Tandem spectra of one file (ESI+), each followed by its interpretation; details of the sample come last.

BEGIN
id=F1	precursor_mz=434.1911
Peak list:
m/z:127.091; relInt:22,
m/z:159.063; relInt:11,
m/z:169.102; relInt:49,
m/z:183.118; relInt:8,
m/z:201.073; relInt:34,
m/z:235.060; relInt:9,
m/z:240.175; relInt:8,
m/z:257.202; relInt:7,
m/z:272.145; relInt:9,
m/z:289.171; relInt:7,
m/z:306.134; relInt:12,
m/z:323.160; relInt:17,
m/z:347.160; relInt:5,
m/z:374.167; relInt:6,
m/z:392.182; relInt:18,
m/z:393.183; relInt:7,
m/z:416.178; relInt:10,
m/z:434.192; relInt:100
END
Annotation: Likely formula C17H31N5O4S2 ([M+H]+, ion C17H32N5O4S2+). Eluted at 0.8 min.
Fragment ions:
- 169.102 = C13H13+
- 183.118 = C14H15+
- 201.073 = C13H13S+
- 272.145 = C12H22N3O2S+
- 289.171 = C12H25N4O2S+
- 306.134 = C12H24N3O2S2+
- 323.160 = C12H27N4O2S2+
- 347.160 = C14H27N4O2S2+
- 374.167 = C15H28N5O2S2+
- 392.182 = C15H30N5O3S2+
- 416.178 = C17H30N5O3S2+
- 434.192 = precursor

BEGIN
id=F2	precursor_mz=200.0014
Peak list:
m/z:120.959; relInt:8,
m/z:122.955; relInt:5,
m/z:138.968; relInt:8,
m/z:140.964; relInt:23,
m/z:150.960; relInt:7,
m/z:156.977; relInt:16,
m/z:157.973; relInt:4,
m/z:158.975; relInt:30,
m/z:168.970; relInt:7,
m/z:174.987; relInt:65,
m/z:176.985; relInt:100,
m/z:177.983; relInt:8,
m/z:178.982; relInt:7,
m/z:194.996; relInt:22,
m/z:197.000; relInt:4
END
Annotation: Reads as inorganic or metal-containing ion. Eluted at 1.1 min.

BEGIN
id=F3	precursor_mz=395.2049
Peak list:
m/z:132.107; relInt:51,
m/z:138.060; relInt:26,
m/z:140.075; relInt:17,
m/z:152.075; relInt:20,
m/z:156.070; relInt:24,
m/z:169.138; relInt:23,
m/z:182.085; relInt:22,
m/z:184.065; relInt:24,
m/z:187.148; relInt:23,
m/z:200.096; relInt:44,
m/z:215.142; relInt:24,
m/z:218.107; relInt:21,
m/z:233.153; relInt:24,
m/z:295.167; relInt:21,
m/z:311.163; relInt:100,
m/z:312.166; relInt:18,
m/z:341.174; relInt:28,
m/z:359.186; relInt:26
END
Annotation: Likely formula C16H30N2O9 ([M+H]+, ion C16H31N2O9+). This scan alone may not settle the call. Eluted at 1.1 min.
Fragment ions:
- 187.148 = C14H19+
- 215.142 = C10H19N2O3+
- 233.153 = C15H21O2+
- 295.167 = C15H23N2O4+
- 311.163 = C15H23N2O5+
- 341.174 = C16H25N2O6+
- 359.186 = C16H27N2O7+

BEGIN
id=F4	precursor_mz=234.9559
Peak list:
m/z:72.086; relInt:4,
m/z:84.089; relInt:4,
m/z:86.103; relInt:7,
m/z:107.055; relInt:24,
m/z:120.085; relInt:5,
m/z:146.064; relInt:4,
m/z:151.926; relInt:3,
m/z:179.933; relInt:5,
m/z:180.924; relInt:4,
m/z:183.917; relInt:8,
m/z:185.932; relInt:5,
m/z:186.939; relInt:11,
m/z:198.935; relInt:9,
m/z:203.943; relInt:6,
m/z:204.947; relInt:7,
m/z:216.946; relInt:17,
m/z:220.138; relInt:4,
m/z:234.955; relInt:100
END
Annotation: Reads as inorganic or metal-containing ion. Eluted at 1.3 min.

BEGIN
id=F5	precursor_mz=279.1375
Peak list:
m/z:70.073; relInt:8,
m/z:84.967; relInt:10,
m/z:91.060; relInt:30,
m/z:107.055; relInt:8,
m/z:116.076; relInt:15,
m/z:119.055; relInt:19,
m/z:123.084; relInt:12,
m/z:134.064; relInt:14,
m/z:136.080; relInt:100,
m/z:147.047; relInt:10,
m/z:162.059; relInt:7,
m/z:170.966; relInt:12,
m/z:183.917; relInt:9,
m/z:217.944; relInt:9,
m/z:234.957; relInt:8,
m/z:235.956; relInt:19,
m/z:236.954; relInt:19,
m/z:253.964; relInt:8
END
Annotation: Best ion formula, uncertain: C14H19N2O4+. This scan alone may not settle the call. Much of the strong signal is not assigned to this ion. Eluted at 1.4 min.

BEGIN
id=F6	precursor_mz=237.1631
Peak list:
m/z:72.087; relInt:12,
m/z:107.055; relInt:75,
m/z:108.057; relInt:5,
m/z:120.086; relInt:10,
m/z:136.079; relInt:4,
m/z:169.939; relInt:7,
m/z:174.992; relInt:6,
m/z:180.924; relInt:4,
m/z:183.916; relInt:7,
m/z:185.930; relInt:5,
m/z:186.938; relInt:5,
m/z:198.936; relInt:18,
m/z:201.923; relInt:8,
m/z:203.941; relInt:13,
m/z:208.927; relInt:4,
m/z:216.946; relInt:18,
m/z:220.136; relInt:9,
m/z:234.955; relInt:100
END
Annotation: Best ion formula, uncertain: C13H21N2O2+. The call may need more than this one scan. Much of the strong signal is not assigned to this ion. Eluted at 1.6 min.

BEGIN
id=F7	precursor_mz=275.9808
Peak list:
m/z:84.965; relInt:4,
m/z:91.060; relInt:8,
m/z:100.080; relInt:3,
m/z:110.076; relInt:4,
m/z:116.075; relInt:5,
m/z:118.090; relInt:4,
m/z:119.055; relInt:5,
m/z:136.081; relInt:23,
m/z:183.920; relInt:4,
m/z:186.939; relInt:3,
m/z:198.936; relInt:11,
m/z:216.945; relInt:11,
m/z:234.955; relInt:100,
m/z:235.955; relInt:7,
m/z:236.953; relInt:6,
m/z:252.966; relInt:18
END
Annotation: Reads as inorganic or metal-containing ion. Eluted at 1.6 min.

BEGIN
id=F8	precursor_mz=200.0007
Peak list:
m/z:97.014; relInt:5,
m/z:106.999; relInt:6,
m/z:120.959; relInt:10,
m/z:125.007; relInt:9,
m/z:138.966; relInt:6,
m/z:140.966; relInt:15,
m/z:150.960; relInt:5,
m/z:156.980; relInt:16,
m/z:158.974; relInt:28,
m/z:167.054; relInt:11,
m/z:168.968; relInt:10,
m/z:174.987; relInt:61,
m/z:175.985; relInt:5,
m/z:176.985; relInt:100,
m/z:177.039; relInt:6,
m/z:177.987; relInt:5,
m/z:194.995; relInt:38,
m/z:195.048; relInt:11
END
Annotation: Reads as inorganic or metal-containing ion. Eluted at 1.7 min.

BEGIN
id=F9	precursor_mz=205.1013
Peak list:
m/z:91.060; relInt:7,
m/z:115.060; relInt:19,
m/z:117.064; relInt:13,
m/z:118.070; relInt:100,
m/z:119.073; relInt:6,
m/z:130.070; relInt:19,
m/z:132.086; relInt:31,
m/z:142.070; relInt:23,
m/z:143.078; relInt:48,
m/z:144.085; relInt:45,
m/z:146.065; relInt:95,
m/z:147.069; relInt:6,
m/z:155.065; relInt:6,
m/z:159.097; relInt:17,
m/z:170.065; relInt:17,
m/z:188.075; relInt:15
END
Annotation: Neutral losses: NH3 to 188.075, H2O + NH3 to 170.065, CH2O2 to 159.097, C2H5NO2 to 130.070. Formula candidates: C8H17N2O2S+ (84% of fragment height). The first would be C8H16N2O2S as [M+H]+. Under C8H17N2O2S+: main product ions: 188.075 C8H14NO2S+, 170.065 C8H12NOS+, 159.097 C7H15N2S+, 155.065 C7H11N2S+, 146.065 C6H12NOS+, 144.085 C7H14NS+, 142.070 C7H12NS+, 132.086 C6H14NS+, 130.070 C6H12NS+, 118.070 C5H12NS+, 115.060 C6H11S+. Eluted at 1.7 min.

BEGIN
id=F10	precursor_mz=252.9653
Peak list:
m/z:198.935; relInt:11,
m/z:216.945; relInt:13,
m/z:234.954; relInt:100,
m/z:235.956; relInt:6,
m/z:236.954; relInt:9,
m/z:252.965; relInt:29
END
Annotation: Reads as inorganic or metal-containing ion. Eluted at 1.8 min.

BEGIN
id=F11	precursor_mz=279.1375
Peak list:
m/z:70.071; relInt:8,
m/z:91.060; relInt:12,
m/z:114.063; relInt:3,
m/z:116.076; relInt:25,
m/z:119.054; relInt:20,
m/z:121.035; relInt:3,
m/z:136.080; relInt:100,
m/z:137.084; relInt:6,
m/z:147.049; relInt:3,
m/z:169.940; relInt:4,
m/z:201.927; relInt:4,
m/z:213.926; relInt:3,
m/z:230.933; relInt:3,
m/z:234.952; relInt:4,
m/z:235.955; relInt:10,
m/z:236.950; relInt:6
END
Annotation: Best ion formula, uncertain: C14H19N2O4+. This scan alone may not settle the call. Much of the strong signal is not assigned to this ion. Eluted at 1.9 min.

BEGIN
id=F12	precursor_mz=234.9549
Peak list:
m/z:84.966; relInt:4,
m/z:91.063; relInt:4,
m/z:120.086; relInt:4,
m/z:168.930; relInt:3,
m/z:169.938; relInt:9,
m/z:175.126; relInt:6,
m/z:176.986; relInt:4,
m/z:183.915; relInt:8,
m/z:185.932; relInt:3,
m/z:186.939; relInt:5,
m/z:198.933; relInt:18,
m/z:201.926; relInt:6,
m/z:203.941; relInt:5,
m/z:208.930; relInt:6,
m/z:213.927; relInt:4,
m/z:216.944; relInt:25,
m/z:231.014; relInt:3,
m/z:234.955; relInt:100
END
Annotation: Reads as inorganic or metal-containing ion. Eluted at 2.0 min.

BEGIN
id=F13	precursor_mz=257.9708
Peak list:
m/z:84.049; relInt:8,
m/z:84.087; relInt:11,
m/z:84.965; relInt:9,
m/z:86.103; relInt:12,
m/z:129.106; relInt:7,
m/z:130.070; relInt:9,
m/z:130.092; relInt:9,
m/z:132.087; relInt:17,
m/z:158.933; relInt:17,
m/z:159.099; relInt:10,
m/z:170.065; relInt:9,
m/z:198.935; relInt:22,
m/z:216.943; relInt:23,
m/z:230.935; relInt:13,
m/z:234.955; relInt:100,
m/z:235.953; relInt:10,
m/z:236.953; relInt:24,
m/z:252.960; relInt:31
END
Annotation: Reads as inorganic or metal-containing ion. Eluted at 2.0 min.

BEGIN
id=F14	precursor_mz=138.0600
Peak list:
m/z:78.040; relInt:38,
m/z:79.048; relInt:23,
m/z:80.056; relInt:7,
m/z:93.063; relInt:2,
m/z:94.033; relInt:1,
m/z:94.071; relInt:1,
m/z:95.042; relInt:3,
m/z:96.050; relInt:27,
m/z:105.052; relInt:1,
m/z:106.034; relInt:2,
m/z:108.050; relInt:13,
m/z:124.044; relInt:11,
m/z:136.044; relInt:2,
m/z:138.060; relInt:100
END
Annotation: Neutral losses: CH2O to 108.050, C2H2O to 96.050. Eluted at 2.2 min.

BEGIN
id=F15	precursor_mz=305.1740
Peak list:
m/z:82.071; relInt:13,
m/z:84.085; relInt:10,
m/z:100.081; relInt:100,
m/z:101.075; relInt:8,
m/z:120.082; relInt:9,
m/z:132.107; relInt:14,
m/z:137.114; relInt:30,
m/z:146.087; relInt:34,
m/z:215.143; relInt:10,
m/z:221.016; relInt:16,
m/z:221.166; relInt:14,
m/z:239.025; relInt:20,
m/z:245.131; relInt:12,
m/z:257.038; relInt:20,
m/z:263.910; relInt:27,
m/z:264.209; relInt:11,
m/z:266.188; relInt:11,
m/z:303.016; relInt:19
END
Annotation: Best ion formula, uncertain: C13H25N2O6+. This scan alone may not settle the call. Much of the strong signal is not assigned to this ion. Eluted at 2.3 min.

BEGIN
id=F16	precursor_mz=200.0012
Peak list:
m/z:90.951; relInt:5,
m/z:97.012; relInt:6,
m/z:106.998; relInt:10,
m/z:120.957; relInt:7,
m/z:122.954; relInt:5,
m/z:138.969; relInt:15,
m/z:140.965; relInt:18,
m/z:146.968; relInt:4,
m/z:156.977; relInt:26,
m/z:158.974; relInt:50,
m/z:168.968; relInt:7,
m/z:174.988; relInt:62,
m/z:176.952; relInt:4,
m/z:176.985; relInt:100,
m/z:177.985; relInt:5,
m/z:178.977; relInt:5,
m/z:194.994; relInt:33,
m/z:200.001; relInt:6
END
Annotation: Reads as inorganic or metal-containing ion. Eluted at 2.4 min.

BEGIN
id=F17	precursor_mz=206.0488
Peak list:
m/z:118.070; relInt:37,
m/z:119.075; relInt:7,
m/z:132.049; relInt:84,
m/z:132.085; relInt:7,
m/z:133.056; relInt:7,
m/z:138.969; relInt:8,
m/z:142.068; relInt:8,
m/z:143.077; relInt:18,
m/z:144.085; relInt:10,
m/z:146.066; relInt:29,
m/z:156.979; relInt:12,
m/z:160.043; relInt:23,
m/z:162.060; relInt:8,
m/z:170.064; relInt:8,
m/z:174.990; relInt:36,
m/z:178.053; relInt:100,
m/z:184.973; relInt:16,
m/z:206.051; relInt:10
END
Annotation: Neutral losses: CO to 178.053, CH2O2 to 160.043, C2H2O3 to 132.049. Formula candidates: C7H12NO4S+ (59% of fragment height). The first would be C7H11NO4S as [M+H]+. Under C7H12NO4S+: assigned ions: 178.053 C6H12NO3S+, 162.060 C6H12NO2S+, 160.043 C6H10NO2S+, 132.049 C5H10NOS+, 118.070 C5H12NS+. Eluted at 2.4 min.

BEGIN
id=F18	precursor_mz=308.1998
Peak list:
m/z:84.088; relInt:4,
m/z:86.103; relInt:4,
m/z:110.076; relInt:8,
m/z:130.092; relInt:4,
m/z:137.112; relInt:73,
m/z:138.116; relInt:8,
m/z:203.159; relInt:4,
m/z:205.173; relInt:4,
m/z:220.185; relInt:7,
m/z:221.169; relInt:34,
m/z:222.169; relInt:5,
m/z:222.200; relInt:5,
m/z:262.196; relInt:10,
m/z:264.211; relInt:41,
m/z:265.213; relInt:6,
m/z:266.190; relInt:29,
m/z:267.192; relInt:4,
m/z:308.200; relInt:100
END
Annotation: Best ion formula, uncertain: C16H26N3O3+. This scan alone may not settle the call. Eluted at 2.4 min.

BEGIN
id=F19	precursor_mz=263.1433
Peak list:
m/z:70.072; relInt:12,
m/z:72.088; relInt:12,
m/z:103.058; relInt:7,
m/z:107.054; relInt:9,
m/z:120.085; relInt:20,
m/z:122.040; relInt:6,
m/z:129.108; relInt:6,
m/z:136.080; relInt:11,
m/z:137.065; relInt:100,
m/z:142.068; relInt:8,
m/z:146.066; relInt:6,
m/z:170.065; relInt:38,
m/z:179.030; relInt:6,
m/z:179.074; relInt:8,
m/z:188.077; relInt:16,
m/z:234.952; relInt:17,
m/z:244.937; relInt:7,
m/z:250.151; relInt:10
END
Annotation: Formula candidates: C11H23N2O3S+ (55% of fragment height). Eluted at 2.5 min.

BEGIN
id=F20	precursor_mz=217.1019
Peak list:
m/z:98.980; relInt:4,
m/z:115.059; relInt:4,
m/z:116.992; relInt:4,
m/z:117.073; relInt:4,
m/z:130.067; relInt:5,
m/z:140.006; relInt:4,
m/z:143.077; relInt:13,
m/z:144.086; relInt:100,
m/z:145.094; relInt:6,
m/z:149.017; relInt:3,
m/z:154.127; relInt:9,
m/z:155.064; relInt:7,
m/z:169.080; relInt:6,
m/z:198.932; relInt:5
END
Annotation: Formula candidates: C9H17N2O2S+ (67% of fragment height). The first would be C9H16N2O2S as [M+H]+. Under C9H17N2O2S+: fragments: 169.080 C8H13N2S+, 155.064 C7H11N2S+, 144.086 C7H14NS+, 130.067 C9H8N+, 117.073 C6H13S+, 115.059 C6H11S+. Eluted at 2.5 min.

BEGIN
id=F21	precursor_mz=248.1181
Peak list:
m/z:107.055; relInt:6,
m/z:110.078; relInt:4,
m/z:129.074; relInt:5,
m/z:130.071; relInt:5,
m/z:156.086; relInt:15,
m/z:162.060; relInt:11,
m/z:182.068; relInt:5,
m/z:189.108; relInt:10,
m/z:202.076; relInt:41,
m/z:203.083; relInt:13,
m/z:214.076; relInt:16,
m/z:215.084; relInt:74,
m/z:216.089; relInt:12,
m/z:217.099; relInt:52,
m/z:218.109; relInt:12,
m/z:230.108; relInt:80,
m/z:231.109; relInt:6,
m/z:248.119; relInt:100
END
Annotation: Neutral losses: H2O to 230.108, CH2O to 218.109, C2H6O to 202.076. Eluted at 2.5 min.

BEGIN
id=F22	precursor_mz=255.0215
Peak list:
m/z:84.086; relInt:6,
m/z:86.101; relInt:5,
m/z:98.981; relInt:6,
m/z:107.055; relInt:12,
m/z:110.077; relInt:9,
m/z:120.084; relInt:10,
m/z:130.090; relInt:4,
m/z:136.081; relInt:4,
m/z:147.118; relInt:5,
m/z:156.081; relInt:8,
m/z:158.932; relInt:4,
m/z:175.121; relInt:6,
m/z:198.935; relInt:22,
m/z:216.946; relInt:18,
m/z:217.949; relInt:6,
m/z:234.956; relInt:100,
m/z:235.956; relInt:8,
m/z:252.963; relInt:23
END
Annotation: Reads as inorganic or metal-containing ion. Eluted at 2.5 min.

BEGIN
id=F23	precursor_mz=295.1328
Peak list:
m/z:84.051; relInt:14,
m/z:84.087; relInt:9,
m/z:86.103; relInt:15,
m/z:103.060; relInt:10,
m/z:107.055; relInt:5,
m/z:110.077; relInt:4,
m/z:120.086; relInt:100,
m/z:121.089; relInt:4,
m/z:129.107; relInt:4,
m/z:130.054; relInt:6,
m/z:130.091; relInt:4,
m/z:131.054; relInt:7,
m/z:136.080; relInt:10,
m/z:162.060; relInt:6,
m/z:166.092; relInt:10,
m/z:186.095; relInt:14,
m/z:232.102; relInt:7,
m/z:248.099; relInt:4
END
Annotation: Best ion formula, uncertain: C14H19N2O5+. This scan alone may not settle the call. Eluted at 2.6 min.

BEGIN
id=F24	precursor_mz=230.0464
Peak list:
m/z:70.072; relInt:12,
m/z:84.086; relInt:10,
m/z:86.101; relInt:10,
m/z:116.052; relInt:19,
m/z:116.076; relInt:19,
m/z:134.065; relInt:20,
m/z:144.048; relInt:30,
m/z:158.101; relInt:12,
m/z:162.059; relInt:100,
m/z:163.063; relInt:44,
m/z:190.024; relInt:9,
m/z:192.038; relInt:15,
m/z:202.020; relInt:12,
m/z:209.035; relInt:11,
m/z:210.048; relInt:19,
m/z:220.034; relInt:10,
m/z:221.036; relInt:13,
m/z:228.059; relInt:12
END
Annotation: Best ion formula, uncertain: C7H13NNaO4S+. Another ion of the same compound would help confirm this. Much of the strong signal is not assigned to this ion. Eluted at 2.6 min.

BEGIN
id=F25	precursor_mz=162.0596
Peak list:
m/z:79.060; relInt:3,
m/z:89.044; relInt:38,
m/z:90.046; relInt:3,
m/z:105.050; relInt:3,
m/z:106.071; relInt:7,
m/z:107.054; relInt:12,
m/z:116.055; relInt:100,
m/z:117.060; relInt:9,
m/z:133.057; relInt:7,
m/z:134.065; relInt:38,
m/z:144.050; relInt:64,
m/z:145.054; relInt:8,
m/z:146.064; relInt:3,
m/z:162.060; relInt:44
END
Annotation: Likely formula C6H11NO2S ([M+H]+, ion C6H12NO2S+). This scan alone may not settle the call. Eluted at 2.6 min.
Fragment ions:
- 107.054 = C4H11OS+
- 116.055 = C5H10NS+
- 134.065 = C5H12NOS+
- 144.050 = C6H10NOS+
- 162.060 = precursor

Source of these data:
Species: Mus musculus
Acquired on: impact
Study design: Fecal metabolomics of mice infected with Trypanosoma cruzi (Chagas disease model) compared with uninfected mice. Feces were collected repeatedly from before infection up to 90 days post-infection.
Sample: time: day 17 post-infection; method: LC-MS C18 positive ESI, maXis Impact; health: Chagas disease (infected); latitude and longitude as deposited: 32.84 N, 117.26 W; treatment: Trypanosoma cruzi infection (CL+Luc); extract: 50% methanol; material: feces; infection phase: post
Tags: Chagas, fecal, Trypanosoma cruzi
Accession: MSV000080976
